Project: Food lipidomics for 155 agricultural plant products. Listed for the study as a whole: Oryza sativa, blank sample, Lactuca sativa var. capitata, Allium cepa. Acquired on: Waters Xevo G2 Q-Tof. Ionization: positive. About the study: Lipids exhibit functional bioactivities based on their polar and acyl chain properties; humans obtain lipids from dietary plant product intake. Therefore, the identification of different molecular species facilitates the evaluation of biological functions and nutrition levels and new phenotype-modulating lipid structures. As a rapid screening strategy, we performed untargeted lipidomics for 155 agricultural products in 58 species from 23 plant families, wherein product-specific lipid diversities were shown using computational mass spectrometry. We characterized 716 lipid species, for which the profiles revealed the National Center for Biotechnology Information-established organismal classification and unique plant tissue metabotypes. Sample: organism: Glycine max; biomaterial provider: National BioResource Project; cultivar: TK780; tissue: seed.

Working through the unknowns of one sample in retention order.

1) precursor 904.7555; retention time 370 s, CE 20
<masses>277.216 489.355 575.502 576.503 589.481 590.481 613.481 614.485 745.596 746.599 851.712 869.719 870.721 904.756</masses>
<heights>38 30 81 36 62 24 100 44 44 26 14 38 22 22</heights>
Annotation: Ion formula C55H102NO8+; adduct and structure open. Likely class: Glycerolipids. Estimated probability 0.99.
Peaks: 904.756 C55H102NO8+ precursor; 870.721 C54H96NO7+ loss of CH6O; 869.719 C55H97O7+ loss of H2O + NH3; 851.712 C55H95O6+ loss of 2 H2O + NH3; 745.596 C46H81O7+; 590.481 C36H64NO5+; 589.481 C37H65O5+; 575.502 C37H67O4+; 489.355 C30H49O5+; 277.216 C18H29O2+

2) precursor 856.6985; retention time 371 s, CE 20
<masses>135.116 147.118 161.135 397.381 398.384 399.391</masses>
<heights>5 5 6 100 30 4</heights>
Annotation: Tentatively CCCCCC=CCC=CCCCCCCCC(=O)OCC1OC(OC2CCC3(C)C(=CCC4C3CCC3(C)C(C(C)CCC(CC)C(C)C)CCC43)C2)C(O)C(O)C1O or a related isomer (C53H90O7, [M+NH4]+). Likely class: Steroids and steroid derivatives. Estimated probability 0.63.
Possible structures for C53H90O7 [M+NH4]+ (probability): CCCCCC=CCC=CCCCCCCCC(=O)OCC1OC(OC2CCC3(C)C(=CCC4C3CCC3(C)C(C(C)CCC(CC)C(C)C)CCC43)C2)C(O)C(O)C1O (63%); CCCCCC=CCC=CCCCCCCCC(=O)OC1C(O)C(CO)OC(OC2CCC3(C)C(=CCC4C3CCC3(C)C(C(C)CCC(CC)C(C)C)CCC43)C2)C1O (9%); other (28%)
Peaks: 397.381 C29H49+; 135.116 C10H15+

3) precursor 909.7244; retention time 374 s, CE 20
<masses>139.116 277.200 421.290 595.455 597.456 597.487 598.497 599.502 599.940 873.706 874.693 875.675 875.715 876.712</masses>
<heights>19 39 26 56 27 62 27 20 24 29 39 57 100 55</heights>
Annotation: Precursor loses H2O + NH3 to 874.693, 2 H2O to 873.706.

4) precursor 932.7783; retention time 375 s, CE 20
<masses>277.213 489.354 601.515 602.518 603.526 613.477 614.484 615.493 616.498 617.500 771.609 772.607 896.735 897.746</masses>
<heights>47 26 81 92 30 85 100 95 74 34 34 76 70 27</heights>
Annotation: Ion formula C57H104NO8+; adduct and structure open. What was isolated is the M+2 isotope of that ion.

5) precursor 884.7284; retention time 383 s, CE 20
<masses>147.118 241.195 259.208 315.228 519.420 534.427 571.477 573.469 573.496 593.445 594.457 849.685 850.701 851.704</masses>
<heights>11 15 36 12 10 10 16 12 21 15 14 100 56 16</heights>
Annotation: Best ion formula, uncertain: C55H98NO7+. A better scan would help confirm this.

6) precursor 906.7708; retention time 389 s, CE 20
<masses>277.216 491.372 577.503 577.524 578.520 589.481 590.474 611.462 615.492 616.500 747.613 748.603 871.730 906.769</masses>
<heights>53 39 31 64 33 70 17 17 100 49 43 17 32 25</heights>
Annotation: Ion formula C55H104NO8+; adduct and structure open.

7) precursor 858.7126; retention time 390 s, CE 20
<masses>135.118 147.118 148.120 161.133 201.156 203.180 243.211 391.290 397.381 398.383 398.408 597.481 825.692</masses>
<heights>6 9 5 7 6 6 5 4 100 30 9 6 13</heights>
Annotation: Likely Sitoindoside II, CCCCCCCCC=CCCCCCCCC(=O)OCC1OC(OC2CCC3(C)C(=CCC4C3CCC3(C)C(C(C)CCC(CC)C(C)C)CCC43)C2)C(O)C(O)C1O or a close isomer (C53H92O7, [M+NH4]+). Likely class: Steroids and steroid derivatives. Estimated probability 0.76.
Possible structures for C53H92O7 [M+NH4]+ (probability): Sitoindoside II, CCCCCCCCC=CCCCCCCCC(=O)OCC1OC(OC2CCC3(C)C(=CCC4C3CCC3(C)C(C(C)CCC(CC)C(C)C)CCC43)C2)C(O)C(O)C1O (47%); CCCCCCCCCC=CCCCCCCCC(=O)OCC1OC(OC2CCC3(C)C(=CCC4C3CCC3(C)C(C(C)CCC(C)C(C)C)CCC43)C2)C(O)C(O)C1O (4%); CCCCCCCCCCCCCCCCCCC(=O)OCC1OC(OC2CCC3(C)C(=CCC4C3CCC3(C)C(C(C)C=CC(C)C(C)C)CCC43)C2)C(O)C(O)C1O (3%); other (46%)
Peaks: 397.381 C29H49+; 243.211 C18H27+; 203.180 C15H23+; 161.133 C12H17+; 147.118 C11H15+

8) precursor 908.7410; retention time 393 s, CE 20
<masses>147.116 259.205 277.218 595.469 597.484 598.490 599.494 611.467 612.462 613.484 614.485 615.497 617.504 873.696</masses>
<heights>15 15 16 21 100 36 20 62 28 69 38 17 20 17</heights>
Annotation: By mass alone: 147.116 C11H15+.

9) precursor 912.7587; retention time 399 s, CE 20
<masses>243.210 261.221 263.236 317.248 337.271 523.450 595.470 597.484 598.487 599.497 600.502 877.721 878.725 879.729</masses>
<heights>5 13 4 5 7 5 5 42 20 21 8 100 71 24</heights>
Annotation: Ion formula C57H102NO7+; adduct and structure open. Likely class: Glycerolipids. Estimated probability 0.99.
Peaks: 878.725 C56H96NO6+ loss of CH6O; 597.484 C39H65O4+; 595.470 C39H63O4+; 523.450 C36H59O2+; 317.248 C21H33O2+; 263.236 C18H31O+; 261.221 C18H29O+; 243.210 C18H27+

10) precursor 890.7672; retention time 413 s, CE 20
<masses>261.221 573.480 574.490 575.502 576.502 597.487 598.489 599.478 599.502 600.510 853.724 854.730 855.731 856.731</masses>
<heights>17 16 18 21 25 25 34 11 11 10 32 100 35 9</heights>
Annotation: Best ion formula, uncertain: C55H102NO7+. What was isolated is the M+2 isotope of that ion.

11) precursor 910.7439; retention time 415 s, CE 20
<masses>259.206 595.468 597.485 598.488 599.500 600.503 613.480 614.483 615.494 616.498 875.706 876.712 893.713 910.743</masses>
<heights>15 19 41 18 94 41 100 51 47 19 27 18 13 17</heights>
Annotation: Best ion formula, uncertain: C55H101NNaO7+. Another ion of the same compound would help confirm this. Estimated probability 0.83.
Peaks: 910.743 C55H101NNaO7+ precursor; 595.468 C37H64NaO4+; 259.206 C18H27O+

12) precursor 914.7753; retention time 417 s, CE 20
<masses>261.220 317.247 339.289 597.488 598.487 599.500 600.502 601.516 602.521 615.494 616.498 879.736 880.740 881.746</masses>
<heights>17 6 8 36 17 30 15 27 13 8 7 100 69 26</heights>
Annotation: Ion formula C57H104NO7+; adduct and structure open. Likely class: Glycerolipids. Estimated probability 0.98.
Peaks: 880.740 C56H98NO6+ loss of CH6O; 601.516 C39H69O4+; 600.502 C38H66NO4+; 599.500 C39H67O4+; 597.488 C39H65O4+; 339.289 C21H39O3+; 317.247 C21H33O2+

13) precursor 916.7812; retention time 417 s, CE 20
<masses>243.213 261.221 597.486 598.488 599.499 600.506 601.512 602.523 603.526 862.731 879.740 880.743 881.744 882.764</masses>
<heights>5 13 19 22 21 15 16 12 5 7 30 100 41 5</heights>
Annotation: Ion formula C57H104NO7+; adduct and structure open. Likely class: Glycerolipids. What was isolated is the M+2 isotope of that ion. Estimated probability 0.92.

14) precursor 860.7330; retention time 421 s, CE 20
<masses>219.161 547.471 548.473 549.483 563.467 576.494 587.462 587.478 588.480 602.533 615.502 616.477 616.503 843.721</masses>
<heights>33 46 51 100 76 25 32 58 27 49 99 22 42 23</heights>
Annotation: Best ion formula, uncertain: C53H98NO7+. A better scan would help confirm this. Estimated probability 0.86.
Peaks: 615.502 C39H67O5+; 602.533 C35H72NO6+; 563.467 C35H63O5+; 547.471 C35H63O4+; 219.161 C14H21NO+•

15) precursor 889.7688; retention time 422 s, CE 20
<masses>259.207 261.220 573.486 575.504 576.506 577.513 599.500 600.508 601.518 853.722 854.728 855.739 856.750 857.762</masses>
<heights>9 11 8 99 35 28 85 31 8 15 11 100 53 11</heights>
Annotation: Best ion formula, uncertain: C55H102NO7+. What was isolated is the M+1 isotope of that ion.

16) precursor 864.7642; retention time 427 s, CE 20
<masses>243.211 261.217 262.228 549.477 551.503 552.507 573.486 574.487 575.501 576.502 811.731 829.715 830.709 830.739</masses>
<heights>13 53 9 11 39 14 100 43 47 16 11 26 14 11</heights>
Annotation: Ion formula C53H102NO7+; adduct and structure open. Some main peaks are unassigned, so the spectrum may be mixed.

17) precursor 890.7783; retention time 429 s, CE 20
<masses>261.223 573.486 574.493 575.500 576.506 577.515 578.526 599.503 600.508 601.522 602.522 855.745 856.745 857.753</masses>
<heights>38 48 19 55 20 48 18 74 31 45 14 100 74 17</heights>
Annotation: Best ion formula, uncertain: C55H104NO7+.
Peaks: 855.745 C55H99O6+ loss of H2O + NH3; 601.522 C39H69O4+; 575.500 C37H67O4+; 574.493 C37H66O4+•; 573.486 C37H65O4+

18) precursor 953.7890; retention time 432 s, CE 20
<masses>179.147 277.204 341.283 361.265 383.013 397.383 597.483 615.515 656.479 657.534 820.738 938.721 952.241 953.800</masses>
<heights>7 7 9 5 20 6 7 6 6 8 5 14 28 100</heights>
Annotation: Ion formula C59H105N2O7+; adduct and structure open. Another ion of the same compound would help confirm this.

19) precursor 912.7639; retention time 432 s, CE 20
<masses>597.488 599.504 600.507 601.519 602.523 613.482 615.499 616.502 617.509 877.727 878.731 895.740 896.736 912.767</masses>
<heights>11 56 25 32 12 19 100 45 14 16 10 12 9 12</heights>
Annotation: Best ion formula, uncertain: C57H102NO7+.
Peaks: 912.767 C57H102NO7+ precursor; 896.736 C56H98NO7+ loss of CH4; 895.740 C57H99O7+ loss of NH3; 877.727 C57H97O6+ loss of H2O + NH3; 615.499 C39H67O5+; 613.482 C39H65O5+; 601.519 C39H69O4+; 599.504 C39H67O4+; 597.488 C39H65O4+

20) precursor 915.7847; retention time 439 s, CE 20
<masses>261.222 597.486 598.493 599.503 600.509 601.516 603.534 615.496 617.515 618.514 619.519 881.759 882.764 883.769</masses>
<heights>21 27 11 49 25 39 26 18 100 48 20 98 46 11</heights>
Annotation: Best ion formula, uncertain: C57H104NO7+.

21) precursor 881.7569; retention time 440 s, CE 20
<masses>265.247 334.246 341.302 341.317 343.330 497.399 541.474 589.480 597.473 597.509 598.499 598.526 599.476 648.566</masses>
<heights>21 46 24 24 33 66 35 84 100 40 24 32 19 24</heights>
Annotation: Best ion formula, uncertain: C57H101O6+. A better scan would help confirm this.

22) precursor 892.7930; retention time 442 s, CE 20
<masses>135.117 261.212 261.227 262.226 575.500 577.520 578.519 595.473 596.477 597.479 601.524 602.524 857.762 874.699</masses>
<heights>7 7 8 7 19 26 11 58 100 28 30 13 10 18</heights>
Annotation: Best ion formula, uncertain: C55H106NO7+. A better scan would help confirm this. Some main peaks are unassigned, so the spectrum may be mixed.

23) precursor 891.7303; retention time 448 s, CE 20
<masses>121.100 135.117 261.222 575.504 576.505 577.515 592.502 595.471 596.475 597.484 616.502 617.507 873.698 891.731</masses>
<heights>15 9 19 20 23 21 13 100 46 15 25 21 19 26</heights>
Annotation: By mass alone: 135.117 C10H15+.

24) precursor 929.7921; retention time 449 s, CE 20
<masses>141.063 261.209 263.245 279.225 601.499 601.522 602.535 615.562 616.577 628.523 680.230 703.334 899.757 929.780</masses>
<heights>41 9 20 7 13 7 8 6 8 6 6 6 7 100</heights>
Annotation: Best ion formula, uncertain: C57H105N2O7+. Another ion of the same compound would help confirm this.

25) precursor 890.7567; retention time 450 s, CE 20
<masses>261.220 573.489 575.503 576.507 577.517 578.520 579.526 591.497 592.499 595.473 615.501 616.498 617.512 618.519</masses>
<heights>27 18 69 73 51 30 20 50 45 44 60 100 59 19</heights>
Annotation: Unknown.

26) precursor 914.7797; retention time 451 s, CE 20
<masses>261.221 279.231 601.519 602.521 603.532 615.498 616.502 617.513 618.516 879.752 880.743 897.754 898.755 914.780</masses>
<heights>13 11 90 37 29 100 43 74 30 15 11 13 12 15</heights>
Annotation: Best ion formula, uncertain: C57H104NO7+.
Peaks: 914.780 C57H104NO7+ precursor; 898.755 C56H100NO7+ loss of CH4; 897.754 C57H101O7+ loss of NH3; 880.743 C56H98NO6+ loss of CH6O; 617.513 C39H69O5+; 615.498 C39H67O5+; 603.532 C39H71O4+; 601.519 C39H69O4+; 279.231 C18H31O2+; 261.221 C18H29O+

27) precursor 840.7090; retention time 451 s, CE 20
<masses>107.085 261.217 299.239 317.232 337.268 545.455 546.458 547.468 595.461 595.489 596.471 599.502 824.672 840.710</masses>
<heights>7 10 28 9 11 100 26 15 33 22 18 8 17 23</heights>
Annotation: Best ion formula, uncertain: C53H94NO6+. Likely class: Glycerolipids. Estimated probability 0.71.
Peaks: 840.710 C53H94NO6+ precursor; 824.672 C52H90NO6+ loss of CH4; 599.502 C39H67O4+; 596.471 C38H62NO4+; 595.461 C38H61NO4+•; 545.455 C35H61O4+; 317.232 C17H33O5+; 299.239 C21H31O+; 107.085 C8H11+

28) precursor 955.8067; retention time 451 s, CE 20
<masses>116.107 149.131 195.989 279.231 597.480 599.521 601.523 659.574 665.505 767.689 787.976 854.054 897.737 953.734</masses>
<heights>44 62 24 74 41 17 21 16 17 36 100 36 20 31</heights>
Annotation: Best ion formula, uncertain: C59H107N2O7+. Another ion of the same compound would help confirm this. Estimated probability 0.74.
Peaks: 897.737 C56H99NO7+•; 659.574 C41H75N2O4+; 601.523 C39H69O4+; 599.521 C36H71O6+; 597.480 C34H65N2O6+; 279.231 C18H31O2+; 116.107 C6H14NO+

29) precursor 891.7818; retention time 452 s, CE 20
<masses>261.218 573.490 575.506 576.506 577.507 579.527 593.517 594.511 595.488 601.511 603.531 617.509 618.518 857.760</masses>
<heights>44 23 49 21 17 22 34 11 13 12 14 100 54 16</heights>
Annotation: Ion formula C55H104NO7+; adduct and structure open. What was isolated is the M+1 isotope of that ion.
